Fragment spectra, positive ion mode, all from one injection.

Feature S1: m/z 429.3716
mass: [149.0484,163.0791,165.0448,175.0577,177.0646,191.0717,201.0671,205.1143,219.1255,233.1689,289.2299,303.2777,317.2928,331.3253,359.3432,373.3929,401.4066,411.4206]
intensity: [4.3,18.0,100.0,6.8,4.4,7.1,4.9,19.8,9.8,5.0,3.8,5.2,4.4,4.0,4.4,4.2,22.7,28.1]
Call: Composition C29H49O2+; not identified further. This scan alone may not settle the call. Some main peaks are unassigned, so the spectrum may be mixed. Eluted at 2752 s.

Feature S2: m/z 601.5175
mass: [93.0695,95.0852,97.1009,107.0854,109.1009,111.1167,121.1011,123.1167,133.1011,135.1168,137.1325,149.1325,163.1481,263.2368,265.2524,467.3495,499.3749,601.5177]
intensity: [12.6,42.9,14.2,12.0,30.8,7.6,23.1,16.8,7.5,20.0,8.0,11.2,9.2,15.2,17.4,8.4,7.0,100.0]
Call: Likely formula C39H70O5 ([M+H-H2O]+, ion C39H69O4+). Eluted at 2760 s.
Peaks:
601.5177: C39H69O4+ precursor
265.2524: C18H33O+
263.2368: C18H31O+
163.1481: C12H19+
149.1325: C11H17+
137.1325: C10H17+
135.1168: C10H15+
133.1011: C10H13+
123.1167: C9H15+
121.1011: C9H13+
111.1167: C8H15+
109.1009: C8H13+
107.0854: C8H11+
97.1009: C7H13+
95.0852: C7H11+
93.0695: C7H9+

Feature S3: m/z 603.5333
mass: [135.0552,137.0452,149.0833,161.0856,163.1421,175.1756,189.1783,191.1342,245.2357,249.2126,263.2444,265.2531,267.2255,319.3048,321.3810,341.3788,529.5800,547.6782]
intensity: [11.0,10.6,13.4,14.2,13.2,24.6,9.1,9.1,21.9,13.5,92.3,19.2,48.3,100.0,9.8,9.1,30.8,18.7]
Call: Best ion formula, uncertain: C39H71O4+. Some main peaks are unassigned, so the spectrum may be mixed. Eluted at 2940 s.

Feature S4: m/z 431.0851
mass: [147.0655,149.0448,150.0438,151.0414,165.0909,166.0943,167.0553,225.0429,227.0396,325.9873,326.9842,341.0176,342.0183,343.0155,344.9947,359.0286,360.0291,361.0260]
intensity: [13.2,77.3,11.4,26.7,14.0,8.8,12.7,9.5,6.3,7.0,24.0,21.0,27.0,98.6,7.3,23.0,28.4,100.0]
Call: Reads as metal adduct ion. Eluted at 3004 s.

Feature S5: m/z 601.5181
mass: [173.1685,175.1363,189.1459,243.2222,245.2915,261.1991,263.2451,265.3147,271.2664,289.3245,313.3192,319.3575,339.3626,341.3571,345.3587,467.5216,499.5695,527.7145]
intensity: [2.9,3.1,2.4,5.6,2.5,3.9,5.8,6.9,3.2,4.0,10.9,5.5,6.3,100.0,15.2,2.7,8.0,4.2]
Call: Composition C39H69O4+; not identified further. This scan alone may not settle the call. Some main peaks are unassigned, so the spectrum may be mixed. Eluted at 2827 s.

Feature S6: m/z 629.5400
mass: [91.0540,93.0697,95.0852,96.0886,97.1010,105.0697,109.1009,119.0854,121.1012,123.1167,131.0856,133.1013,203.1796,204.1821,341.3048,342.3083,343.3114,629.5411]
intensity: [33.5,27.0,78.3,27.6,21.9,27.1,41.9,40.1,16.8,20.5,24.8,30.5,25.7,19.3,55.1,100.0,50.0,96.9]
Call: Best ion formula, uncertain: C41H71O4+. The selected precursor is its M+2 isotope peak. Eluted at 2922 s.

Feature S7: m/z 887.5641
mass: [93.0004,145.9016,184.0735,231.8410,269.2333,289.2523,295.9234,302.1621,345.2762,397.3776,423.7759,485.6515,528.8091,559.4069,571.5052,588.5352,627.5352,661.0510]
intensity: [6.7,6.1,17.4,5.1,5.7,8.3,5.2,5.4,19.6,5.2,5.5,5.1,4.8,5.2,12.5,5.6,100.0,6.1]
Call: Likely formula C47H83O13P ([M+H]+, ion C47H84O13P+). Class: Glycerophospholipids. Eluted at 2797 s.
Peaks:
627.5352: C41H71O4+
571.5052: C38H67O3+
289.2523: C20H33O+
184.0735: C9H12O4+•

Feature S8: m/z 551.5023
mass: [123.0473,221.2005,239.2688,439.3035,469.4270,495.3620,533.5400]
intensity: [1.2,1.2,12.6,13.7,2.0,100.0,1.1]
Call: Best ion formula, uncertain: C35H67O4+. Some main peaks are unassigned, so the spectrum may be mixed. Eluted at 2796 s.

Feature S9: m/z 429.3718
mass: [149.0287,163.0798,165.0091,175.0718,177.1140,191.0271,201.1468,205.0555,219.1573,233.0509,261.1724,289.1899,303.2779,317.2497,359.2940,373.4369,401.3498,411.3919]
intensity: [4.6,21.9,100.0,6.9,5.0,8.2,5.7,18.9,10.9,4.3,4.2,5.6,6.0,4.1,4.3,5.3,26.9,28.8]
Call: Composition C29H49O2+; not identified further. This scan alone may not settle the call. Some main peaks are unassigned, so the spectrum may be mixed. Eluted at 2886 s.

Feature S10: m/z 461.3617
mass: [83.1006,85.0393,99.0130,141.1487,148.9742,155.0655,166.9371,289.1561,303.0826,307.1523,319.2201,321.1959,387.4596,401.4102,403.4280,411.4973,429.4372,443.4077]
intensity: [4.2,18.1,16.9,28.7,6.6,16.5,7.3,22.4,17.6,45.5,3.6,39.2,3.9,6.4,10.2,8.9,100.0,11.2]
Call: Best ion formula, uncertain: C29H49O4+. This scan alone may not settle the call. Some main peaks are unassigned, so the spectrum may be mixed. Eluted at 2828 s.

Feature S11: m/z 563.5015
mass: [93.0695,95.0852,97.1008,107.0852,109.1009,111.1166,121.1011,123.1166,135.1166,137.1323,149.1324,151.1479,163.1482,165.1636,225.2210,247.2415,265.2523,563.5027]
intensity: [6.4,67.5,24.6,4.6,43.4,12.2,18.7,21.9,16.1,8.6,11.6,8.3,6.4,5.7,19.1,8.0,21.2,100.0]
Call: Likely formula C36H68O5 ([M+H-H2O]+, ion C36H67O4+). Class: Glycerolipids. Eluted at 2764 s.
Peaks:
563.5027: C36H67O4+ precursor
265.2523: C18H33O+
247.2415: C18H31+
225.2210: C15H29O+
165.1636: C12H21+
163.1482: C12H19+
151.1479: C11H19+
149.1324: C11H17+
137.1323: C10H17+
135.1166: C10H15+
123.1166: C9H15+
121.1011: C9H13+
111.1166: C8H15+
109.1009: C8H13+
107.0852: C8H11+
97.1008: C7H13+
95.0852: C7H11+
93.0695: C7H9+

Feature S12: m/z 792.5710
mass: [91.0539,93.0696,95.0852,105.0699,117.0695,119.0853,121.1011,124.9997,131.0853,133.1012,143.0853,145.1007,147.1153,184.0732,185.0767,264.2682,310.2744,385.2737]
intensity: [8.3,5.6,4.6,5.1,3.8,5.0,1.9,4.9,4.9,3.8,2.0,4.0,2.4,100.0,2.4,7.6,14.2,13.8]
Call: Best ion formula, uncertain: C42H83NO10P+. This scan alone may not settle the call. Eluted at 2813 s.
Peaks:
385.2737: C25H37O3+
310.2744: C19H36NO2+
264.2682: C18H34N+
184.0732: C5H15NO4P+
131.0853: C10H11+
124.9997: C2H6O4P+
119.0853: C9H11+
105.0699: C8H9+
95.0852: C7H11+
93.0696: C7H9+
91.0539: C7H7+

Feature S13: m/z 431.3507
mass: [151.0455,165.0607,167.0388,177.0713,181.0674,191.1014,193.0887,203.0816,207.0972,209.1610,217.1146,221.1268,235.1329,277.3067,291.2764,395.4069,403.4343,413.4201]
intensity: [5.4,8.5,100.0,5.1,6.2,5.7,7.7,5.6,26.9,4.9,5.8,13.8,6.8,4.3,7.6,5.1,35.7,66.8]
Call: Composition C28H47O3+; not identified further. This scan alone may not settle the call. Some main peaks are unassigned, so the spectrum may be mixed. Eluted at 2744 s.

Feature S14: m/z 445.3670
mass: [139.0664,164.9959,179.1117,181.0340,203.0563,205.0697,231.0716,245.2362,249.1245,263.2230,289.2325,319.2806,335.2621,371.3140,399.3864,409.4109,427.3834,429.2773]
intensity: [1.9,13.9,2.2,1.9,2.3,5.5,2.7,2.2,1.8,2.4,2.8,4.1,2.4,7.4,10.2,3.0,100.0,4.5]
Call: Composition C29H49O3+; not identified further. This scan alone may not settle the call. Some main peaks are unassigned, so the spectrum may be mixed. Eluted at 2808 s.

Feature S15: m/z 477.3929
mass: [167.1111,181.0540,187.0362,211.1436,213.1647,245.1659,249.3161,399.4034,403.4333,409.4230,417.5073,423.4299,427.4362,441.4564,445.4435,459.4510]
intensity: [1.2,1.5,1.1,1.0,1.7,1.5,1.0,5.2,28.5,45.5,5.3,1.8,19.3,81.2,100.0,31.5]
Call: Composition C30H53O4+; not identified further. This scan alone may not settle the call. Some main peaks are unassigned, so the spectrum may be mixed. Eluted at 2781 s.

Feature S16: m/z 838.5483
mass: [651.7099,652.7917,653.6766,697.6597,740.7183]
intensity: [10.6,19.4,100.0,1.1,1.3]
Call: Best ion formula, uncertain: C46H79NO10P+. The selected precursor is its M+2 isotope peak. Eluted at 2942 s.

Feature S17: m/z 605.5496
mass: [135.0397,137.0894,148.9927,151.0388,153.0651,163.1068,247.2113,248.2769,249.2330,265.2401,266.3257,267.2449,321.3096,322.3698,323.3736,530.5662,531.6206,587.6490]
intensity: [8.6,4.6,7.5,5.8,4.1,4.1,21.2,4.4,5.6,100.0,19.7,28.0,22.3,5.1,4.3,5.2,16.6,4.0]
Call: Composition C39H73O4+; not identified further. This scan alone may not settle the call. Some main peaks are unassigned, so the spectrum may be mixed. Eluted at 2916 s.

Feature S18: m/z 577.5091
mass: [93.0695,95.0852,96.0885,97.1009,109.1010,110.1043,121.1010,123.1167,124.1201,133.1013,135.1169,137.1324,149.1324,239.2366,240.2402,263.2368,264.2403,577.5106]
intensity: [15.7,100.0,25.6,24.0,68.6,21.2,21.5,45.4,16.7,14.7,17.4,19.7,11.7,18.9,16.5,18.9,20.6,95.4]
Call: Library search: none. Candidate ion formulas, none certain: C37H70O2P+ (score 0.83, explains 76%). Fragments with one fitting formula: 149.1324 C11H17+, 137.1324 C10H17+, 135.1169 C10H15+, 133.1013 C10H13+, 123.1167 C9H15+, 121.1010 C9H13+, 109.1010 C8H13+, 97.1009 C7H13+, 95.0852 C7H11+, 93.0695 C7H9+. Eluted at 2704 s.

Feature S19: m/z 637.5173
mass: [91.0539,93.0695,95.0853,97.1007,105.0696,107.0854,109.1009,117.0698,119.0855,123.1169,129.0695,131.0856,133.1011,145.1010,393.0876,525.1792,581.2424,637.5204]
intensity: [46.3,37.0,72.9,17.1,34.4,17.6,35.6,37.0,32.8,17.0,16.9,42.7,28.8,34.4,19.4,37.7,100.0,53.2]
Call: Best ion formula, uncertain: C42H69O4+. Eluted at 2738 s.
Peaks:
637.5204: C42H69O4+ precursor
145.1010: C11H13+
133.1011: C10H13+
131.0856: C10H11+
129.0695: C10H9+
123.1169: C9H15+
119.0855: C9H11+
117.0698: C9H9+
109.1009: C8H13+
107.0854: C8H11+
105.0696: C8H9+
97.1007: C7H13+
95.0853: C7H11+
93.0695: C7H9+
91.0539: C7H7+

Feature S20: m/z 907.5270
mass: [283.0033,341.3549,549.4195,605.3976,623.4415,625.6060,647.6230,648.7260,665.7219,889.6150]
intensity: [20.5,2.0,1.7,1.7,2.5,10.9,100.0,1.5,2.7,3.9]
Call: Composition C47H81NaO13P+; not identified further. This scan alone may not settle the call. Some main peaks are unassigned, so the spectrum may be mixed. Eluted at 2762 s.

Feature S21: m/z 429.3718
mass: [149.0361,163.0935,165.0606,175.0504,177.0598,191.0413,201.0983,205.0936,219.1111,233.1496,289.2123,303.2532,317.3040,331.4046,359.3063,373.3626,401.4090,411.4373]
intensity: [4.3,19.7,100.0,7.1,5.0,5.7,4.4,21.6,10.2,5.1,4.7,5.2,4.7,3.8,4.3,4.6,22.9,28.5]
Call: Composition C29H49O2+; not identified further. This scan alone may not settle the call. Some main peaks are unassigned, so the spectrum may be mixed. Eluted at 2817 s.

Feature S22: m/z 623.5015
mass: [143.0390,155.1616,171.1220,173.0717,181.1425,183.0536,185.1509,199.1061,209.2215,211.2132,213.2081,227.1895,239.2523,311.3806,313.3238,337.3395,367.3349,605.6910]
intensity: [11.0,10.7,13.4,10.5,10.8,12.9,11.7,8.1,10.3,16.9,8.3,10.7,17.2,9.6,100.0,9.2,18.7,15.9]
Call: Composition C41H67O4+; not identified further. This scan alone may not settle the call. Some main peaks are unassigned, so the spectrum may be mixed. Eluted at 2688 s.

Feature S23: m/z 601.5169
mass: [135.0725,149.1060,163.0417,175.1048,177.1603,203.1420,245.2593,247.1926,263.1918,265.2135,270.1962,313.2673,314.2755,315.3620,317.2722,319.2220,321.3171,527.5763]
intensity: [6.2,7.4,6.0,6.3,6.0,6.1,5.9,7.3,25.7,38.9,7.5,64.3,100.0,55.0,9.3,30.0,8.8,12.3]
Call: Best ion formula, uncertain: C39H69O4+. Some main peaks are unassigned, so the spectrum may be mixed. Eluted at 2695 s.

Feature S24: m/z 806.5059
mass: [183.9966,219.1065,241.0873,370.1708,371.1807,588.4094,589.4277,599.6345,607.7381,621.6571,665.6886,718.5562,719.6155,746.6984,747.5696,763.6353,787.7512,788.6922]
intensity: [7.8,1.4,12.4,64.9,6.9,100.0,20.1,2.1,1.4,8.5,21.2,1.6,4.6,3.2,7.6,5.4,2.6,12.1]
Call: Likely formula C48H69N3O6 ([M+Na]+, ion C48H69N3NaO6+). Class: Benzene and substituted derivatives. This scan alone may not settle the call. Eluted at 2732 s.
Peaks:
183.9966: C3H3N3NaO5+
Ranked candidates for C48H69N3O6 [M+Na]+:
Irganox 3114, CC(C)(C)c1cc(Cn2c(=O)n(Cc3cc(C(C)(C)C)c(O)c(C(C)(C)C)c3)c(=O)n(Cc3cc(C(C)(C)C)c(O)c(C(C)(C)C)c3)c2=O)cc(C(C)(C)C)c1O (30%)
not listed (70%)

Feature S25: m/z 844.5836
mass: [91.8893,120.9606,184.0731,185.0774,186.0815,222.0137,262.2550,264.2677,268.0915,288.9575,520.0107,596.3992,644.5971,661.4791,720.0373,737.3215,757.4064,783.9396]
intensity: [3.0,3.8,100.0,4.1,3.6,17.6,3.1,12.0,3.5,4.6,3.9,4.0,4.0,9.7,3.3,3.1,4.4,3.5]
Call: Best ion formula, uncertain: C49H83NO8P+. Class: Glycerophospholipids. Eluted at 2729 s.
Peaks:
644.5971: C42H78NO3+ (loss of C7H5O5P)
264.2677: C18H34N+
184.0731: C5H15NO4P+

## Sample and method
Organism: Papio anubis
Instrument: LTQ Orbitrap Velos (Thermo Scientific)
Study design: Study of how moderate maternal nutrient restriction causing intrauterine growth restriction affects fetal baboon cardiac tissue. Lipidomics of fetal heart tissue was done, with fetuses from control-fed or 70% diet-restricted mothers.
Material: fetal cardiac tissue
Dataset: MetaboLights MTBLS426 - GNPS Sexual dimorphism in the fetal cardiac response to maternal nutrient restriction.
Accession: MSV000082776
